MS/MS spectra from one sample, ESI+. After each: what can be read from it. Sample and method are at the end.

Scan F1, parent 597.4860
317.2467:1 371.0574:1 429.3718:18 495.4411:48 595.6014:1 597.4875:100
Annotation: Tentative formulas, best first: C39H65O4+ (score 0.55, explains 86%). If right, neutral C39H64O4, [M+H]+. Under C39H65O4+: peaks explained: 495.4411 C31H59O4+, 429.3718 C29H49O2+. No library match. RT = 587 s

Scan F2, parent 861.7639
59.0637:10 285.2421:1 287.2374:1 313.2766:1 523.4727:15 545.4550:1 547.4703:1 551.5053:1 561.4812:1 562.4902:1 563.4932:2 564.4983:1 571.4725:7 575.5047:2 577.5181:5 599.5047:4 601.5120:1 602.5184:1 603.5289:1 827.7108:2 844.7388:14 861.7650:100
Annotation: Tentative composition C53H101N2O6+. (p = 0.61). RT = 603 s.
Peak formulas, by exact mass: 861.7650: precursor; 844.7388: C53H98NO6+ loss of NH3; 603.5289: C34H71N2O6+; 575.5047: C37H67O4+; 564.4983: C35H66NO4+; 563.4932: C35H65NO4+•; 551.5053: C35H67O4+; 523.4727: C33H63O4+; 287.2374: C20H31O+; 285.2421: C17H33O3+

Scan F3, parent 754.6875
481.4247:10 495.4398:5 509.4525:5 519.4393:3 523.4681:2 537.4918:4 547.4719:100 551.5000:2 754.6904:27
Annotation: Tentative composition C46H92NO6+. A better scan would help confirm this. Much of the strong signal is not assigned to this ion. RT = 592 s

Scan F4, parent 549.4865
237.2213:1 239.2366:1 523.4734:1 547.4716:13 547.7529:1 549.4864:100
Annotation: Tentative formulas, best first: C35H65O4+ (score 0.78, explains 88%). Under C35H65O4+: fragments: 523.4734 C33H63O4+, 239.2366 C16H31O+, 237.2213 C16H29O+. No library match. RT = 608 s

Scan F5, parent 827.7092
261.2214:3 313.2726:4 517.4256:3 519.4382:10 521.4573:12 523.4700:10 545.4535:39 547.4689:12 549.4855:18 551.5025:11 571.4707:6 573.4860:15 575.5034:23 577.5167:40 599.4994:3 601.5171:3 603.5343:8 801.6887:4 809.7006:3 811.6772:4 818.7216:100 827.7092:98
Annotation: Tentative composition C53H95O6+. (p = 0.56). RT = 598 s.
Peak formulas, by exact mass: 827.7092: precursor; 603.5343: C39H71O4+; 577.5167: C37H69O4+; 575.5034: C37H67O4+; 573.4860: C37H65O4+; 571.4707: C37H63O4+; 551.5025: C35H67O4+; 549.4855: C35H65O4+; 547.4689: C35H63O4+; 545.4535: C35H61O4+; 523.4700: C33H63O4+; 521.4573: C33H61O4+; 519.4382: C33H59O4+; 313.2726: C19H37O3+

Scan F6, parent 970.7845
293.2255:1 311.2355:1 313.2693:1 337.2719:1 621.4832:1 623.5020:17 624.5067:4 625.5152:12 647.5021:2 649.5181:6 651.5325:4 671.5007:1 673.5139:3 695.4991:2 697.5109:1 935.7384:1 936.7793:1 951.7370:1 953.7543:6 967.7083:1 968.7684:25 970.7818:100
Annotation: The ion is C63H104NO6+. (p = 1.00). RT = 597 s.
Peak formulas, by exact mass: 970.7818: precursor; 953.7543: C63H101O6+ loss of NH3; 671.5007: C45H67O4+; 651.5325: C43H71O4+; 649.5181: C43H69O4+; 647.5021: C43H67O4+; 625.5152: C41H69O4+; 623.5020: C41H67O4+; 621.4832: C41H65O4+; 311.2355: C22H31O+

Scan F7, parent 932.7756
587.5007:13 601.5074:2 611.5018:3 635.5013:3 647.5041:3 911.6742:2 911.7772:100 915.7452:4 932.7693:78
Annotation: Tentative composition C60H102NO6+. A better scan would help confirm this. Much of the strong signal is not assigned to this ion. RT = 596 s

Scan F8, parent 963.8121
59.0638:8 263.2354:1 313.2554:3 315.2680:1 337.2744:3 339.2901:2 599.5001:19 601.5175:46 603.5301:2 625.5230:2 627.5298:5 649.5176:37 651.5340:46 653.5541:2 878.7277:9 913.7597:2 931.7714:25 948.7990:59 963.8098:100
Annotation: The ion is C61H107N2O6+. Another ion of the same compound would help confirm this. (p = 0.97). RT = 609 s.
Peak formulas, by exact mass: 963.8098: precursor; 878.7277: C56H96NO6+ loss of C5H11N; 627.5298: C36H71N2O6+; 339.2901: C21H39O3+; 337.2744: C21H37O3+

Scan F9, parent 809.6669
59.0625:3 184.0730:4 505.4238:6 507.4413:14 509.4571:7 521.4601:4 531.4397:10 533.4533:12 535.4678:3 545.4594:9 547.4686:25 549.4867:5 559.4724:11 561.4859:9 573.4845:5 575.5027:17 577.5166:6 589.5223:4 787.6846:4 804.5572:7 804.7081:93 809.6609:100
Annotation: The ion is C50H90NaO6+. Another ion of the same compound would help confirm this. RT = 585 s

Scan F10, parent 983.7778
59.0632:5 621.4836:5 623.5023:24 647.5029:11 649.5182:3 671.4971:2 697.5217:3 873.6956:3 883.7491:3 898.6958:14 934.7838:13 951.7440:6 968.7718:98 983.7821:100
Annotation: Tentative composition C63H103N2O6+. Another ion of the same compound would help confirm this. RT = 587 s

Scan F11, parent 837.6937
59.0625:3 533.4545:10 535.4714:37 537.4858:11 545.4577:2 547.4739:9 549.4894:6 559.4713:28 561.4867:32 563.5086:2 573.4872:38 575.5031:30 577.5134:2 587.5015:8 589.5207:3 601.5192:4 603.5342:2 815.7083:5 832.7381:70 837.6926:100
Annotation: The ion is C52H94NaO6+. Class: Glycerolipids. Another ion of the same compound would help confirm this. (p = 0.94). RT = 601 s.
Peak formulas, by exact mass: 837.6926: precursor; 549.4894: C35H65O4+; 547.4739: C35H63O4+

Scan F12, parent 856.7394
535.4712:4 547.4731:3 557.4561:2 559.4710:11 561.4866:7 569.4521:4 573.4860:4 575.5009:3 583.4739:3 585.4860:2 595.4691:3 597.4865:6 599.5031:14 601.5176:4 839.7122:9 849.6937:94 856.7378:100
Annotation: The ion is C54H98NO6+. RT = 593 s

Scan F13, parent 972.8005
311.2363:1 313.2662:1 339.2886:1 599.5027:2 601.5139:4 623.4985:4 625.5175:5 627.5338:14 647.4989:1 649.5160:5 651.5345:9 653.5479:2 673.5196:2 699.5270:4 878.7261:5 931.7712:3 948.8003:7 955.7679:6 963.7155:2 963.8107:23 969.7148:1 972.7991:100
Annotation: The ion is C63H106NO6+. (p = 0.95). RT = 609 s.
Peak formulas, by exact mass: 972.7991: precursor; 955.7679: C63H103O6+ loss of NH3; 931.7712: C61H103O6+ loss of C2H3N; 878.7261: C56H96NO6+ loss of C7H10; 673.5196: C45H69O4+; 653.5479: C43H73O4+; 651.5345: C43H71O4+; 649.5160: C43H69O4+; 627.5338: C41H71O4+; 625.5175: C41H69O4+; 599.5027: C39H67O4+; 339.2886: C21H39O3+

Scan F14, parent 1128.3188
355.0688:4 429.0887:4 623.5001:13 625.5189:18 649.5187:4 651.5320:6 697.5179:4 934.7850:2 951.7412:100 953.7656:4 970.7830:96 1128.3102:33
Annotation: Likely siloxane background ion. A better scan would help confirm this. (p = 0.93). RT = 607 s

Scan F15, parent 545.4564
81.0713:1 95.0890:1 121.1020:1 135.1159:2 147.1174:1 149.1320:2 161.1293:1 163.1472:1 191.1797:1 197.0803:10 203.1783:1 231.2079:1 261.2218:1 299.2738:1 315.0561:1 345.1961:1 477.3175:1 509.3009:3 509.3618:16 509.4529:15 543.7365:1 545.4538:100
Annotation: Small ions: 163.1472 C12H19+, 149.1320 C11H17+, 147.1174 C11H15+, 135.1159 C10H15+, 121.1020 C9H13+. No confident formula. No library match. RT = 595 s

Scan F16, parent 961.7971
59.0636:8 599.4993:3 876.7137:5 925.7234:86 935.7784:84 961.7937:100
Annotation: The ion is C61H105N2O6+. Another ion of the same compound would help confirm this. RT = 599 s

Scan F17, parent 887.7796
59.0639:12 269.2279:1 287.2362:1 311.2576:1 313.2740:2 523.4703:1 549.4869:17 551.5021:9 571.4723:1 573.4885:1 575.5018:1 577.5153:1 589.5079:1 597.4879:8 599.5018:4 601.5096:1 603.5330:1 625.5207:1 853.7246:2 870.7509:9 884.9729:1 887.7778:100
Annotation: Tentative composition C55H103N2O6+. (p = 0.67). RT = 606 s.
Peak formulas, by exact mass: 887.7778: precursor; 870.7509: C55H100NO6+ loss of NH3; 573.4885: C37H65O4+; 571.4723: C37H63O4+; 551.5021: C35H67O4+; 549.4869: C35H65O4+; 523.4703: C33H63O4+; 313.2740: C19H37O3+; 311.2576: C19H35O3+

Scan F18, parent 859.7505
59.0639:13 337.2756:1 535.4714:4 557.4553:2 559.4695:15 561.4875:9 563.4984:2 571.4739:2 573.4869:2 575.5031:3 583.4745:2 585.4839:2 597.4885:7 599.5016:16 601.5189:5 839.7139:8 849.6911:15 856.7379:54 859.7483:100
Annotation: Tentative composition C53H99N2O6+. Another ion of the same compound would help confirm this. RT = 593 s

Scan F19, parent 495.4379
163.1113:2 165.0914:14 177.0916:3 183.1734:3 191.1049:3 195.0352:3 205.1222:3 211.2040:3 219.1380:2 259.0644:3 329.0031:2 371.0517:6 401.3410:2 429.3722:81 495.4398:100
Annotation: Tentative formulas, best first: C31H59O4+ (score 0.30, explains 55%). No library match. RT = 587 s

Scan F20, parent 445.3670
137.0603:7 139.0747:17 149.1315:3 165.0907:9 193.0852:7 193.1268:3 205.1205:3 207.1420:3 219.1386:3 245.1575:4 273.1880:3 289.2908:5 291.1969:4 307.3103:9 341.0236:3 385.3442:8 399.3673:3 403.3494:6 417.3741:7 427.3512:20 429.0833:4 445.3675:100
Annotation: Tentative composition C29H49O3+. (p = 0.80). RT = 605 s.
Chance of each structure for C29H48O3 [M+H]+: b-hydroxy-4b-methyl-5a-cholest-7-ene-4a-carboxylate, CC(C)CCCC(C)C1CCC2C3=CCC4C(C)(CCC(O)C4(C)C(=O)O)C3CCC21C 0.15; 4alpha-carboxy-4beta-methyl-5alpha-cholest-8-en-3beta-ol, CC(C)CCCC(C)C1CCC2C3=C(CCC21C)C1(C)CCC(O)C(C)(C(=O)O)C1CC3 0.15; CC(C)CCCC(C)C1CCC2C3CC=C4CC(O)(CC(=O)O)CCC4(C)C3CCC12C 0.03; something else 0.67
Peak formulas, by exact mass: 445.3675: precursor; 417.3741: C28H49O2+ loss of CO; 385.3442: C27H45O+ loss of C2H4O2; 291.1969: C18H27O3+; 219.1386: C14H19O2+; 193.0852: C11H13O3+; 165.0907: C10H13O2+; 149.1315: C11H17+; 139.0747: C8H11O2+; 137.0603: C8H9O2+

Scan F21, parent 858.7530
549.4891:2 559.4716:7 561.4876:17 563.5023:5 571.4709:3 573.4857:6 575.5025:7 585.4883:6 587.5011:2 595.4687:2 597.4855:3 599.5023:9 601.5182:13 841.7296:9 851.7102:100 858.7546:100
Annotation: The ion is C54H100NO6+. RT = 606 s

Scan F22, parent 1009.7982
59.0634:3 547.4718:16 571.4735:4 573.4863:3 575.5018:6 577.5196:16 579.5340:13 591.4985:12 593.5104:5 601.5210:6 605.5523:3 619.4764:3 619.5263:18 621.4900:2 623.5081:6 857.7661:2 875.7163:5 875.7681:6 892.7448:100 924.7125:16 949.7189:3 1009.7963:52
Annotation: Tentative composition C65H105N2O6+. Another ion of the same compound would help confirm this. (p = 0.72). RT = 592 s.
Peak formulas, by exact mass: 1009.7963: precursor; 924.7125: C60H94NO6+ loss of C5H11N; 892.7448: C60H96N2O3+•; 875.7681: C62H99O2+; 591.4985: C37H67O5+; 579.5340: C37H71O4+; 577.5196: C37H69O4+

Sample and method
Source: Rattus norvegicus
Preparation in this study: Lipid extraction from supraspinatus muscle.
Material: supraspinatus muscle
Time: 60 days after surgery
Health: rotator cuff tear
Setting: right shoulder
Title: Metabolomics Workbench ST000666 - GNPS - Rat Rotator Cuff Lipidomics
